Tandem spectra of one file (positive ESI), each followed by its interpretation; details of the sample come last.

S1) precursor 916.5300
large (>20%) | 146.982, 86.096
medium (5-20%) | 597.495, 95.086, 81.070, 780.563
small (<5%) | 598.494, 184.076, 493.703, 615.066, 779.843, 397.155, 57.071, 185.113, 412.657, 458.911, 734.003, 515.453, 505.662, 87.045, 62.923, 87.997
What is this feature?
Low-mass fragments fit 95.086 C7H11+, 86.096 C5H12N+, 81.070 C6H9+. No formula scored well. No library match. Observed at 6.8 min.

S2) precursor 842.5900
large (>20%) | 184.073 [C5H15NO4P+], 146.982, 86.096 [C5H12N+]
medium (5-20%) | 125.001, 185.078
small (<5%) | 83.086, 69.071, 95.086, 71.086, 97.102, 57.071, 109.102
What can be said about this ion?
Tentatively the lipid PC 38:4;O2 (C46H84NO10P, [M+H]+). (p = 0.56). Observed at 6.8 min.

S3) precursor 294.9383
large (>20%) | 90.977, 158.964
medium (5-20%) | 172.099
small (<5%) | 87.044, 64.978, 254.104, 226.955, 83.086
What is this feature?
Likely inorganic or metal-containing ion. (p = 0.80). Observed at 6.8 min.

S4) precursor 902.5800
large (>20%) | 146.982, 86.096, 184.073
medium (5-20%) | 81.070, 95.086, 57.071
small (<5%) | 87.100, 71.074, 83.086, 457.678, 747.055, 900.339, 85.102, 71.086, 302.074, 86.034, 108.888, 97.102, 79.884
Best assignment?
Low-mass fragments fit 95.086 C7H11+, 86.096 C5H12N+, 81.070 C6H9+, 57.071 C4H9+. No formula scored well. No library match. Observed at 6.9 min.

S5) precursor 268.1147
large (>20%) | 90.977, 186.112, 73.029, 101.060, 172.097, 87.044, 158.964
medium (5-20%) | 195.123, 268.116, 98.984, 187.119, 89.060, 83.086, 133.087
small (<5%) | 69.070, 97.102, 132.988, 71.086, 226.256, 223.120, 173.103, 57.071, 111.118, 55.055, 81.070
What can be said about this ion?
Low-mass fragments fit 89.060 C4H9O2+, 87.044 C4H7O2+, 83.086 C6H11+, 73.029 C3H5O2+. No formula scored well. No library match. Observed at 7.0 min.

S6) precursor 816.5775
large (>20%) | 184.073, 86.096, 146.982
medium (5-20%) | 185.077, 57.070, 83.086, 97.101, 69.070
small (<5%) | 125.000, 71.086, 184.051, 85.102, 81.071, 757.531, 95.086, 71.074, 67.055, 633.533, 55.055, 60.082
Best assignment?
Low-mass fragments fit 97.101 C7H13+, 86.096 C5H12N+, 83.086 C6H11+, 69.070 C5H9+, 57.070 C4H9+. No formula scored well. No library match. Observed at 6.9 min.

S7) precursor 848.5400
large (>20%) | 146.982 [C2H5NaO4P+], 86.096 [C5H12N+], 184.073
medium (5-20%) | 597.485, 599.501, 665.513, 95.086 [C7H11+], 780.546, 782.562, 81.070 [C6H9+], 57.071 [C4H9+], 71.086 [C5H11+], 67.055 [C5H7+]
small (<5%) | 598.501, 83.086 [C6H11+], 71.074, 723.504, 721.488, 85.102 [C6H13+], 69.071 [C5H9+], 109.102, 575.515, 97.102, 185.078, 125.001
What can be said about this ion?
Tentative composition C45H80NNaO10P+. Another ion of the same compound would help confirm this. (p = 0.59). Observed at 6.8 min.

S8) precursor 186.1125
large (>20%) | 101.060 [C5H9O2+ (C4H7NO lost)], 87.044 [C4H7O2+ (C5H9NO lost)], 186.113 [precursor]
medium (5-20%) | 119.975, 121.966, 102.063, 88.047, 118.969
small (<5%) | 116.953, 88.022, 100.077 [C5H10NO+ (C4H6O2 lost)], 57.034 [C3H5O+ (C6H11NO2 lost)], 117.961, 123.966, 141.985, 134.963
Best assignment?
Tentative composition C9H16NO3+. This spectrum alone may not be enough to confirm it. (p = 0.83). Observed at 6.8 min.

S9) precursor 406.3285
large (>20%) | 406.330 [precursor], 360.323 [C22H43NNaO+ (CH2O2 lost)], 361.327
medium (5-20%) | 184.076
small (<5%) | 357.036, 117.071, 184.145, 59.036
Identity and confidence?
Tentative composition C23H45NNaO3+. This scan alone may not settle the call. (p = 0.70). Observed at 6.8 min.
Ranked candidates for C23H45NO3 [M+Na]+: Serinolamide A, CCCCCCCCCCCCCC=CCCC(=O)N(C)C(CO)COC: 18%; something else: 82%

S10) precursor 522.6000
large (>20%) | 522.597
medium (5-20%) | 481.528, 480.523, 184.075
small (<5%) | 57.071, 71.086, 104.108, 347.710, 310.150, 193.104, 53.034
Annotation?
Low-mass fragments fit 71.086 C5H11+, 57.071 C4H9+. No formula scored well. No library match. Observed at 6.9 min.

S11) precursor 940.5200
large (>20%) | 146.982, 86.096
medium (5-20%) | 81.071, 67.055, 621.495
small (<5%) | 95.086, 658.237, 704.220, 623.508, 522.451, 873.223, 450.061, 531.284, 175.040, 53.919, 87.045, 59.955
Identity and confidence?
Low-mass fragments fit 86.096 C5H12N+, 81.071 C6H9+, 67.055 C5H7+. No formula scored well. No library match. Observed at 6.8 min.

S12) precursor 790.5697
large (>20%) | 184.073, 146.982 [C2H5NaO4P+], 86.096 [C5H12N+], 57.070 [C4H9+]
medium (5-20%) | 71.086 [C5H11+], 185.077, 85.102 [C6H13+], 731.498 [C41H73NaO7P+ (C3H9N lost)], 57.034 [C3H5O+], 186.081, 125.001, 607.506
small (<5%) | 81.070, 732.499, 95.085, 60.081, 67.055, 71.073, 184.051, 69.071, 733.521, 87.101
What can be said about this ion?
Tentative composition C44H82NNaO7P+. Class: Glycerophospholipids. (p = 0.56). Observed at 6.8 min.

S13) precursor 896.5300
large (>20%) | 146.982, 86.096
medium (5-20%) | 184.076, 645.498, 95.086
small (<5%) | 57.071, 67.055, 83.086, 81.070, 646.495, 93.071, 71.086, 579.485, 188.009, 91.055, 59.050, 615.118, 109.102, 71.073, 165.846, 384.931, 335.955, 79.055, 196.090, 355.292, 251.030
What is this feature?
Low-mass fragments fit 95.086 C7H11+, 86.096 C5H12N+. No formula scored well. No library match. Observed at 6.9 min.

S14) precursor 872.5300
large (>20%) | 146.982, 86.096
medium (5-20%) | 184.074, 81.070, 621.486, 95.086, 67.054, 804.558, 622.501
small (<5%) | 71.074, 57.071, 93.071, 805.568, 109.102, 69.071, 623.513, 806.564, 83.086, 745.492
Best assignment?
Low-mass fragments fit 95.086 C7H11+, 86.096 C5H12N+, 81.070 C6H9+, 67.054 C5H7+. No formula scored well. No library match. Observed at 6.8 min.

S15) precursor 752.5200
large (>20%) | 146.982 [C2H5NaO4P+], 86.096 [C5H12N+], 184.073
medium (5-20%) | 569.456, 95.086 [C7H11+], 81.071 [C6H9+], 570.534, 67.055 [C5H7+], 109.102, 71.086 [C5H11+], 57.071 [C4H9+]
small (<5%) | 69.071 [C5H9+], 570.459, 547.483, 571.475, 693.456, 694.527, 97.102, 135.118, 87.101
What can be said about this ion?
Tentatively the lipid PC 32:2 (C40H76NO8P, [M+Na]+). (p = 0.63). Observed at 6.8 min.

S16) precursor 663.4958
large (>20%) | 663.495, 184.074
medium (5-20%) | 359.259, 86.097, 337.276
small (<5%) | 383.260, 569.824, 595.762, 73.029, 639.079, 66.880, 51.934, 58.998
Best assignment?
Low-mass fragments fit 86.097 C5H12N+, 73.029 C3H5O2+. No formula scored well. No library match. Observed at 6.8 min.

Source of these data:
Source: Homo sapiens
Instrument: Q Exactive
Preparation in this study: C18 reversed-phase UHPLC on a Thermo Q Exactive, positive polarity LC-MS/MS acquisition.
Method: C18 RP-UHPLC, positive mode, Q Exactive
Material: blood plasma
Data set: ONR HumanStudy
